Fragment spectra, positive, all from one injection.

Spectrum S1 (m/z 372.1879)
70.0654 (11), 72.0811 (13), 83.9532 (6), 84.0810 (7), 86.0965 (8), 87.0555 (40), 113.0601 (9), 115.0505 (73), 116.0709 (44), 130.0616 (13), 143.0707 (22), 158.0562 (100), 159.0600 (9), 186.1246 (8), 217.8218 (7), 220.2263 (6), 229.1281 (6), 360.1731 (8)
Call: Small ions: 143.0707 C7H11O3+, 116.0709 C5H10NO2+, 115.0505 C4H7N2O2+, 113.0601 C6H9O2+, 87.0555 C3H7N2O+, 86.0965 C5H12N+, 84.0810 C5H10N+, 72.0811 C4H10N+, 70.0654 C4H8N+. Observed at 86 s.

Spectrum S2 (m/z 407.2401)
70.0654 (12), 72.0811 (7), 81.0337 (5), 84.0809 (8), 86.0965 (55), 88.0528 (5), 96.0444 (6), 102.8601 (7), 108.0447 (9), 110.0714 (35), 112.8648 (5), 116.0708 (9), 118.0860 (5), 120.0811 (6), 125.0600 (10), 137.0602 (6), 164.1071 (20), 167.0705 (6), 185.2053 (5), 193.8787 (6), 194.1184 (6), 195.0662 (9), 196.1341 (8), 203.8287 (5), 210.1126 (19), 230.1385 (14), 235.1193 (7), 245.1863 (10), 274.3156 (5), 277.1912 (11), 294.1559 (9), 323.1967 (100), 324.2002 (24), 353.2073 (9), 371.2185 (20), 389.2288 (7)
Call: Ion formula probably C19H31N6O4+. Estimated probability 0.57. Observed at 129 s.
Peak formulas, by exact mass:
m/z 389.2288 C19H29N6O3+ loss of H2O
m/z 371.2185 C19H27N6O2+ loss of 2 H2O
m/z 323.1967 C17H27N2O4+ loss of C2H4N4
m/z 294.1559 C13H20N5O3+
m/z 277.1912 C16H25N2O2+
m/z 245.1863 C12H25N2O3+
m/z 235.1193 C11H15N4O2+
m/z 230.1385 C11H20NO4+
m/z 210.1126 C11H16NO3+
m/z 196.1341 C11H18NO2+
m/z 194.1184 C11H16NO2+
m/z 167.0705 C9H11O3+
m/z 164.1071 C10H14NO+
m/z 137.0602 C8H9O2+
m/z 125.0600 C7H9O2+
m/z 120.0811 C8H10N+
m/z 118.0860 C5H12NO2+
m/z 116.0708 C5H10NO2+
m/z 110.0714 C5H8N3+
m/z 108.0447 C6H6NO+
m/z 96.0444 C5H6NO+
m/z 86.0965 C5H12N+
m/z 84.0809 C5H10N+
m/z 81.0337 C5H5O+
m/z 72.0811 C4H10N+
m/z 70.0654 C4H8N+

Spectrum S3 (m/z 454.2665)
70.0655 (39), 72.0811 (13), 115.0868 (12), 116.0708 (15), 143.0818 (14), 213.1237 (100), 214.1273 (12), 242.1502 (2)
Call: Ion formula probably C21H36N5O6+. Class: Polypeptides. Estimated probability 0.83. Observed at 155 s.
Peak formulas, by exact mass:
m/z 213.1237 C10H17N2O3+
m/z 143.0818 C6H11N2O2+
m/z 116.0708 C5H10NO2+
m/z 115.0868 C5H11N2O+
m/z 72.0811 C4H10N+
m/z 70.0655 C4H8N+

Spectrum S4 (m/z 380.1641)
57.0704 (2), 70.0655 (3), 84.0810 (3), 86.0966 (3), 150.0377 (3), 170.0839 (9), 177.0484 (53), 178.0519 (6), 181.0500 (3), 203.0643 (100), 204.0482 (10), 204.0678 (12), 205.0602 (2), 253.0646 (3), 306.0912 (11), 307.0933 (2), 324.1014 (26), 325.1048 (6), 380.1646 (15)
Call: Neutral losses: C4H8 to 324.1014. Candidate ion formulas, none certain: C18H26N3O4S+, score 0.38. Observed at 159 s.

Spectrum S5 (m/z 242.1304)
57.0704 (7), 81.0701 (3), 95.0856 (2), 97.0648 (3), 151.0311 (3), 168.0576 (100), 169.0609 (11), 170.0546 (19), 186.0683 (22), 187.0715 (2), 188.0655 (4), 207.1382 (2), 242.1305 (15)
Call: Likely threo-Dihydrobupropion, CC(NC(C)(C)C)C(O)c1cccc(Cl)c1 (C13H20ClNO, [M+H]+). Class: Benzene and substituted derivatives. Estimated probability 0.78. Observed at 180 s.
Peak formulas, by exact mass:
m/z 242.1305 C13H21ClNO+ precursor
m/z 186.0683 C9H13ClNO+ from *NC(C)C(O)c1cccc(Cl)c1
m/z 168.0576 C9H11ClN+ loss of C4H10O
m/z 57.0704 C4H9+ from *C(C)(C)C
Ranked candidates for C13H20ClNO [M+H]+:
threo-Dihydrobupropion, CC(NC(C)(C)C)C(O)c1cccc(Cl)c1 78%
CC(NC(C)(C)C)C(O)c1ccccc1Cl (in silico) 3%
other 19%

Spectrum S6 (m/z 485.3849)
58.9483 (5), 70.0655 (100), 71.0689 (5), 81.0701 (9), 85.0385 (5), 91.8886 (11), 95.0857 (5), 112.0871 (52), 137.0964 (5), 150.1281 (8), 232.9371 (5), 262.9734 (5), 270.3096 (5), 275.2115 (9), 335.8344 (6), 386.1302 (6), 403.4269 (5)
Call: Small ions: 150.1281 C10H16N+, 137.0964 C9H13O+, 112.0871 C5H10N3+, 95.0857 C7H11+, 81.0701 C6H9+, 70.0655 C4H8N+. Possible markers: 70.0655 (proline immonium). Candidate ion formulas, none certain: C29H49N4O2+, score 0.30. Observed at 291 s.

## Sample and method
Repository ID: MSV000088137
